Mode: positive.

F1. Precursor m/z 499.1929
126.091 | 3; 152.071 | 7 "C8H10NO2+"; 166.050 | 5 "C8H8NO3+"; 182.045 | 4 "C8H8NO4+"; 271.108 | 4 "C15H15N2O3+"; 283.107 | 10; 289.119 | 6 "C15H17N2O4+"; 301.118 | 28 "C16H17N2O4+"; 319.129 | 100 "C16H19N2O5+"
Interpretation: Ion C22H31N2O11+, likely [M+H]+ of C22H30N2O11; structure open. Eluted at 234 s.

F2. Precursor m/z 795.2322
107.903 | 3; 122.134 | 3; 185.042 | 19 "C6H10NaO5+"; 197.785 | 3; 204.836 | 3; 247.058 | 8 "C11H12NaO5+"; 409.111 | 95 "C17H22NaO10+"; 409.183 | 100 "C19H30NaO8+"; 556.514 | 4
Interpretation: Tentative composition C34H44NaO20+. Eluted at 235 s.

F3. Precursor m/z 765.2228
91.084 | 6; 185.042 | 14 "C6H10NaO5+"; 228.094 | 6; 336.166 | 11; 336.200 | 11; 341.700 | 6; 373.186 | 7 "C18H29O8+"; 379.100 | 37 "C16H20NaO9+"; 409.113 | 45; 409.182 | 100; 460.504 | 6; 520.020 | 6; 569.987 | 7; 700.510 | 6
Interpretation: Tentative composition C33H42NaO19+. Eluted at 236 s.

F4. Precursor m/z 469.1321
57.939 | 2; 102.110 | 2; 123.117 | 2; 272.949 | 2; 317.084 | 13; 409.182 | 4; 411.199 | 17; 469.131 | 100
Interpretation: Tentative composition C19H26NaO12+. Eluted at 237 s.

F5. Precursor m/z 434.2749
125.096 | 11 "C8H13O+"; 149.096 | 15 "C10H13O+"; 151.112 | 3; 191.143 | 21 "C13H19O+"; 209.154 | 100 "C13H21O2+"; 227.164 | 18 "C13H23O3+"
Interpretation: Ion C21H40NO8+, likely [M+NH4]+ of C21H36O8; structure open. Eluted at 237 s.

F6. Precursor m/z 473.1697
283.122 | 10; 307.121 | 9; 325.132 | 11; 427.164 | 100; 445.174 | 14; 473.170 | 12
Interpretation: Formula candidates: C19H29N4O8S+ 0.21. Precursor loses CO to 445.174, CH2O2 to 427.164. Eluted at 238 s.

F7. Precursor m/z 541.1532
99.138 | 5; 203.051 | 6; 240.165 | 5; 260.164 | 5; 334.271 | 5; 361.089 | 70 "C16H18NaO8+"; 379.099 | 51 "C16H20NaO9+"; 396.168 | 5; 541.152 | 100 "C22H30NaO14+ (precursor)"
Interpretation: Likely Sibiricose A5, COc1cc(C=CC(=O)OC2C(O)C(CO)OC2(CO)OC2OC(CO)C(O)C(O)C2O)ccc1O or a close isomer (C22H30O14, [M+Na]+). Likely class: Cinnamic acids and derivatives. Eluted at 239 s.
Possible structures for C22H30O14 [M+Na]+ (probability): Sibiricose A5, COc1cc(C=CC(=O)OC2C(O)C(CO)OC2(CO)OC2OC(CO)C(O)C(O)C2O)ccc1O 0.07 | COc1cc(C=CC(=O)OCC2OC(CO)(OC3OC(CO)C(O)C(O)C3O)C(O)C2O)ccc1O 0.04 | other 0.89

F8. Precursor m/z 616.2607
167.070 | 90 "C9H11O3+"; 181.086 | 15 "C10H13O3+"; 205.086 | 27 "C12H13O3+"; 217.086 | 35 "C13H13O3+"; 219.102 | 11 "C13H15O3+"; 231.102 | 19 "C14H15O3+"; 247.096 | 20 "C14H15O4+"; 249.113 | 13 "C14H17O4+"; 330.109 | 30 "C18H18O6+•"; 351.122 | 13; 371.150 | 11; 383.149 | 100; 385.164 | 30; 401.161 | 39
Interpretation: Ion C28H42NO14+, likely [M+NH4]+ of C28H38O14; structure open. Likely class: Lignan glycosides. Eluted at 241 s.

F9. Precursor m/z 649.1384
62.063 | 4; 89.101 | 3; 141.975 | 4; 185.042 | 7 "C6H10NaO5+"; 189.793 | 4; 325.031 | 11 "C15H10NaO7+"; 336.160 | 10; 347.096 | 13; 371.864 | 4; 477.200 | 4; 486.078 | 6; 487.085 | 100 "C21H20NaO12+"; 584.995 | 4; 649.138 | 93 "C27H30NaO17+ (precursor)"
Interpretation: Tentatively q-Gal-glu, O=c1c(OC2OC(CO)C(O)C(O)C2O)c(-c2ccc(O)c(O)c2)oc2cc(OC3OC(CO)C(O)C(O)C3O)cc(O)c12 or a related isomer (C27H30O17, [M+Na]+). Eluted at 250 s.
Possible structures for C27H30O17 [M+Na]+ (probability): q-Gal-glu, O=c1c(OC2OC(CO)C(O)C(O)C2O)c(-c2ccc(O)c(O)c2)oc2cc(OC3OC(CO)C(O)C(O)C3O)cc(O)c12 0.10 | other 0.90

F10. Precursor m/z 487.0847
185.042 | 14 "C6H10NaO5+"; 324.024 | 6 "C15H9NaO7+•"; 325.032 | 24 "C15H10NaO7+"; 335.095 | 1; 487.085 | 100 "C21H20NaO12+ (precursor)"
Interpretation: Tentatively Hyperoside, O=c1c(OC2OC(CO)C(O)C(O)C2O)c(-c2ccc(O)c(O)c2)oc2cc(O)cc(O)c12 or a related isomer (C21H20O12, [M+Na]+). Eluted at 275 s.
Possible structures for C21H20O12 [M+Na]+ (probability): Hyperoside, O=c1c(OC2OC(CO)C(O)C(O)C2O)c(-c2ccc(O)c(O)c2)oc2cc(O)cc(O)c12 0.65 | Isoquercitroside, O=c1c(OC2OC(C(O)CO)C(O)C2O)c(-c2ccc(O)c(O)c2)oc2cc(O)cc(O)c12 0.08 | other 0.27

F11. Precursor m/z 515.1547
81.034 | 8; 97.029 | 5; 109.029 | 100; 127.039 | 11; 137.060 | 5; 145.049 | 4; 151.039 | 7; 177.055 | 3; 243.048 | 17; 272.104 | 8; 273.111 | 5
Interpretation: By mass alone: 127.039 C6H7O3+, 109.029 C6H5O2+, 81.034 C5H5O+. Eluted at 275 s.

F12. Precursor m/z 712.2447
81.034 | 7 "C5H5O+"; 97.028 | 6 "C5H5O2+"; 109.029 | 100 "C6H5O2+"; 127.039 | 13 "C6H7O3+"; 137.060 | 13 "C8H9O2+"; 145.049 | 6 "C6H9O4+"; 151.039 | 13 "C8H7O3+"; 243.049 | 62 "C10H11O7+"; 272.104 | 16 "C16H16O4+•"; 273.112 | 11 "C16H17O4+"; 353.102 | 6 "C20H17O6+"; 381.133 | 6 "C22H21O6+"; 515.154 | 74 "C26H27O11+"; 635.978 | 6
Interpretation: Tentative composition C32H42NO17+. Eluted at 275 s.
Possible structures for C32H38O17 [M+NH4]+ (probability): COc1cc(C2C3C(=O)OCC4OC(CO)(OC5OC(CO)C(O)C(O)C5O)C(OC(=O)C3C2c2ccc(O)c(OC)c2)C4O)ccc1O 0.34 | Sucrose 1',4'-(4,4'-dihydroxy-3,3'-dimethoxy-b-truxinate), COc1cc(C2C3C(=O)OCC4(OC5OC(CO)C(O)C(O)C5O)OC(CO)C(OC(=O)C3C2c2ccc(O)c(OC)c2)C4O)ccc1O 0.07 | other 0.59

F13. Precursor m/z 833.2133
175.039 | 10 "C10H7O3+"; 207.065 | 100 "C11H11O4+"; 303.050 | 32 "C15H11O7+"; 351.106 | 8 "C17H19O8+"; 369.118 | 6 "C17H21O9+"
Interpretation: Tentatively Quercetin 3-(6'''-sinapylglucosyl)(1->2)-galactoside, COc1cc(C=CC(=O)OCC2OC(OC3C(Oc4c(-c5ccc(O)c(O)c5)oc5cc(O)cc(O)c5c4=O)OC(CO)C(O)C3O)C(O)C(O)C2O)cc(OC)c1O or a related isomer (C38H40O21, [M+H]+). Eluted at 278 s.
Possible structures for C38H40O21 [M+H]+ (probability): Quercetin 3-(6'''-sinapylglucosyl)(1->2)-galactoside, COc1cc(C=CC(=O)OCC2OC(OC3C(Oc4c(-c5ccc(O)c(O)c5)oc5cc(O)cc(O)c5c4=O)OC(CO)C(O)C3O)C(O)C(O)C2O)cc(OC)c1O 0.22 | COc1cc(C=CC(=O)OC2C(OC3C(Oc4c(-c5ccc(O)c(O)c5)oc5cc(O)cc(O)c5c4=O)OC(CO)C(O)C3O)OC(CO)C(O)C2O)cc(OC)c1O (in silico) 0.04 | COc1cc(C=CC(=O)OCC2OC(Oc3c(-c4ccc(O)c(O)c4)oc4cc(O)cc(O)c4c3=O)C(OC3OC(CO)C(O)C(O)C3O)C(O)C2O)cc(OC)c1O (in silico) 0.04 | other 0.70

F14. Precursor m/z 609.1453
82.866 | 3; 85.029 | 10 "C4H5O2+"; 97.029 | 5 "C5H5O2+"; 103.039 | 8 "C4H7O3+"; 108.092 | 4; 109.029 | 6 "C6H5O2+"; 127.039 | 20 "C6H7O3+"; 145.050 | 9 "C6H9O4+"; 184.141 | 3; 260.205 | 3; 303.050 | 100 "C15H11O7+"; 336.209 | 4; 336.242 | 7; 391.152 | 3
Interpretation: Tentatively CC(O)(CC(=O)O)CC(=O)OCC1OC(Oc2c(-c3ccc(O)c(O)c3)oc3cc(O)cc(O)c3c2=O)C(O)C(O)C1O or a related isomer (C27H28O16, [M+H]+). Eluted at 281 s.
Possible structures for C27H28O16 [M+H]+ (probability): CC(O)(CC(=O)O)CC(=O)OCC1OC(Oc2c(-c3ccc(O)c(O)c3)oc3cc(O)cc(O)c3c2=O)C(O)C(O)C1O 0.34 | other 0.66

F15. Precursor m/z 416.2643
133.101 | 97 "C10H13+"; 137.096 | 38 "C9H13O+"; 149.132 | 10 "C11H17+"; 173.133 | 7 "C13H17+"; 191.143 | 100 "C13H19O+"; 209.153 | 39 "C13H21O2+"
Interpretation: Ion C21H38NO7+, likely [M+NH4]+ of C21H34O7; structure open. Eluted at 281 s.

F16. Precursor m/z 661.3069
85.029 | 11 "C4H5O2+"; 95.086 | 12 "C7H11+"; 109.029 | 10 "C6H5O2+"; 109.102 | 49 "C8H13+"; 119.086 | 33 "C9H11+"; 127.039 | 57 "C6H7O3+"; 133.101 | 13 "C10H13+"; 135.117 | 71 "C10H15+"; 137.096 | 10 "C9H13O+"; 145.050 | 18 "C6H9O4+"; 175.148 | 52 "C13H19+"; 193.159 | 98 "C13H21O+"; 211.169 | 100 "C13H23O2+"; 271.080 | 23 "C12H15O7+"
Interpretation: Ion C31H49O15+, likely [M+H]+ of C31H48O15; structure open. Eluted at 283 s.

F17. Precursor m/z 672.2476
109.029 | 4 "C6H5O2+"; 127.039 | 9 "C6H7O3+"; 175.039 | 3; 207.065 | 26 "C11H11O4+"; 208.068 | 14; 231.050 | 3; 303.050 | 100 "C15H11O7+"; 304.053 | 92; 357.082 | 5 "C15H17O10+"; 375.092 | 6 "C15H19O11+"
Interpretation: Ion C30H42NO16+, likely [M+NH4]+ of C30H38O16; structure open. This scan alone may not settle the call. Eluted at 286 s.

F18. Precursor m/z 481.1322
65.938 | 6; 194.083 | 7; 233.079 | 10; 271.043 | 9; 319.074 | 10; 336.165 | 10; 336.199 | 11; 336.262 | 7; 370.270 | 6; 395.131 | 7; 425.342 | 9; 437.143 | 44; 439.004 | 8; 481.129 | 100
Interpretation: Ion formula C20H26NaO12+; adduct and structure open. This scan alone may not settle the call. Eluted at 287 s.

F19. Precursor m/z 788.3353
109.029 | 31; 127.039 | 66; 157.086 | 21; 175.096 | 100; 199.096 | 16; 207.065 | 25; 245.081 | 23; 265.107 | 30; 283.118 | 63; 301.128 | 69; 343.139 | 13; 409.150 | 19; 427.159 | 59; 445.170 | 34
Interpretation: By mass alone: 109.029 C6H5O2+. Eluted at 289 s.

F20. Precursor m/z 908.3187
97.029 | 25 "C5H5O2+"; 109.029 | 40 "C6H5O2+"; 127.039 | 64 "C6H7O3+"; 145.050 | 19 "C6H9O4+"; 207.065 | 51 "C11H11O4+"; 243.050 | 21 "C10H11O7+"; 333.133 | 45 "C18H21O6+"; 353.102 | 55 "C20H17O6+"; 385.128 | 50 "C21H21O7+"; 387.092 | 61 "C16H19O11+"; 413.123 | 100 "C22H21O8+"; 431.134 | 24 "C22H23O9+"; 557.164 | 18 "C28H29O12+"; 575.176 | 32 "C28H31O13+"
Interpretation: Ion C42H54NO21+, likely [M+NH4]+ of C42H50O21; structure open. Eluted at 289 s.

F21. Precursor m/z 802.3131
83.050 | 10 "C5H7O+"; 145.049 | 3; 175.039 | 7 "C10H7O3+"; 207.065 | 100 "C11H11O4+"; 245.102 | 11 "C11H17O6+"; 369.117 | 6 "C17H21O9+"
Interpretation: Tentative composition C36H52NO19+. Eluted at 295 s.

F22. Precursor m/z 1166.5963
85.029 | 72 "C4H5O2+"; 95.086 | 6 "C7H11+"; 97.029 | 25 "C5H5O2+"; 127.039 | 42 "C6H7O3+"; 133.050 | 6 "C5H9O4+"; 145.049 | 100 "C6H9O4+"; 163.060 | 44 "C6H11O5+"; 201.163 | 8 "C15H21+"; 229.195 | 7 "C17H25+"; 259.081 | 6 "C11H15O7+"; 295.102 | 10 "C11H19O9+"; 325.113 | 27 "C12H21O10+"; 435.325 | 89 "C30H43O2+"; 453.336 | 39 "C30H45O3+"
Interpretation: Tentatively COC(=O)C1(C)CCC2(C(=O)OC3OC(CO)C(O)C(O)C3O)CCC3(C)C(=CCC4C5(C)CCC(OC6OC(CO)C(O)C(O)C6OC6OC(CO)C(O)C(O)C6OC6OC(CO)C(O)C(O)C6O)C(C)(C)C5CCC43C)C2C1 or a related isomer (C55H88O25, [M+NH4]+). Eluted at 298 s.

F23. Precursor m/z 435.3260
66.029 | 6; 78.092 | 6; 95.086 | 7 "C7H11+"; 121.101 | 10 "C9H13+"; 171.117 | 10 "C13H15+"; 185.132 | 8 "C14H17+"; 187.148 | 10 "C14H19+"; 253.195 | 10 "C19H25+"; 271.797 | 7; 279.303 | 7; 281.225 | 7; 296.148 | 7; 435.325 | 100 "C30H43O2+ (precursor)"
Interpretation: Tentative composition C30H43O2+. Eluted at 299 s.
Possible structures for C30H42O2 [M+H]+ (probability): CC(C=CC1=C(C)CCCC1(C)C)=CC=CC(C)=CC(=O)OC12CC3CC(CC(C3)C1)C2 0.06 | CC(=O)OC1=CC2=CC=C3C(CCC4(C)C3CCC4C(C)C=CC(C)C(C)C)C2(C)C=C1 0.06 | other 0.88

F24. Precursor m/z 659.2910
85.029 | 12 "C4H5O2+"; 103.039 | 12 "C4H7O3+"; 107.086 | 11 "C8H11+"; 109.029 | 12 "C6H5O2+"; 127.039 | 62 "C6H7O3+"; 133.101 | 87 "C10H13+"; 137.096 | 44 "C9H13O+"; 145.050 | 21 "C6H9O4+"; 149.132 | 10 "C11H17+"; 187.060 | 11 "C8H11O5+"; 191.143 | 100 "C13H19O+"; 209.154 | 9 "C13H21O2+"; 271.081 | 15 "C12H15O7+"; 289.092 | 7 "C12H17O8+"
Interpretation: Ion C31H47O15+, likely [M+H]+ of C31H46O15; structure open. Eluted at 304 s.

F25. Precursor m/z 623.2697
107.086 | 8 "C8H11+"; 109.029 | 47 "C6H5O2+"; 127.039 | 47 "C6H7O3+"; 133.101 | 92 "C10H13+"; 137.096 | 42 "C9H13O+"; 149.133 | 11 "C11H17+"; 173.134 | 10; 187.061 | 9; 191.143 | 100 "C13H19O+"; 235.060 | 11 "C12H11O5+"; 253.071 | 10 "C12H13O6+"; 271.082 | 13 "C12H15O7+"; 398.941 | 8; 439.327 | 8
Interpretation: Tentative composition C31H43O13+. Eluted at 304 s.

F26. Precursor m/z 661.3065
85.029 | 19 "C4H5O2+"; 103.039 | 17 "C4H7O3+"; 109.028 | 18 "C6H5O2+"; 109.101 | 50 "C8H13+"; 119.086 | 33 "C9H11+"; 127.039 | 84 "C6H7O3+"; 133.101 | 17 "C10H13+"; 135.117 | 84 "C10H15+"; 145.049 | 34 "C6H9O4+"; 175.148 | 55 "C13H19+"; 187.060 | 13 "C8H11O5+"; 193.159 | 94 "C13H21O+"; 211.169 | 100 "C13H23O2+"; 271.081 | 22 "C12H15O7+"
Interpretation: Ion C31H49O15+, likely [M+H]+ of C31H48O15; structure open. Eluted at 307 s.

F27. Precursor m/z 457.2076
69.034 | 19 "C4H5O+"; 82.877 | 7; 85.029 | 12 "C4H5O2+"; 123.117 | 9 "C9H15+"; 125.096 | 12 "C8H13O+"; 127.039 | 11 "C6H7O3+"; 153.091 | 7 "C9H13O2+"; 173.133 | 18 "C13H17+"; 191.143 | 89 "C13H19O+"; 209.153 | 100 "C13H21O2+"; 270.945 | 5; 336.216 | 11; 336.254 | 10; 358.120 | 5
Interpretation: Ion C22H33O10+, likely [M+H]+ of C22H32O10; structure open. Eluted at 317 s.
Possible structures for C22H32O10 [M+H]+ (probability): CC1=CC(=O)CC(C)(C)C1C=CC(C)OC1OC(COC(=O)CC(=O)O)C(O)C(O)C1O (in silico) 0.14 | other 0.86

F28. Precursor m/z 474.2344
51.954 | 7; 81.997 | 7; 153.092 | 8 "C9H13O2+"; 173.133 | 8 "C13H17+"; 183.064 | 8; 191.143 | 62 "C13H19O+"; 209.154 | 100 "C13H21O2+"; 317.995 | 9; 336.197 | 14; 336.231 | 12 "C20H32O4+•"; 336.317 | 7; 358.712 | 8
Interpretation: Tentative composition C22H36NO10+. This ion alone may not settle the call. Eluted at 317 s.

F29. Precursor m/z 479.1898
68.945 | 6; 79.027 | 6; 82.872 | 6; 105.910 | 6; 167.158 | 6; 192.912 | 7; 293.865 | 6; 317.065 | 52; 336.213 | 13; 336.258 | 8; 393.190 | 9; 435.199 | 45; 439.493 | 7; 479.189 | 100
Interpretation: Ion formula C22H32NaO10+; adduct and structure open. This scan alone may not settle the call. Eluted at 318 s.

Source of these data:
Organism: Canistrum seidelianum
MS platform: Orbitrap Fusion
Material: leaf
Setting: botanical garden, adult live plants
Data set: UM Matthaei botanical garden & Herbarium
Keywords: Plant peptides
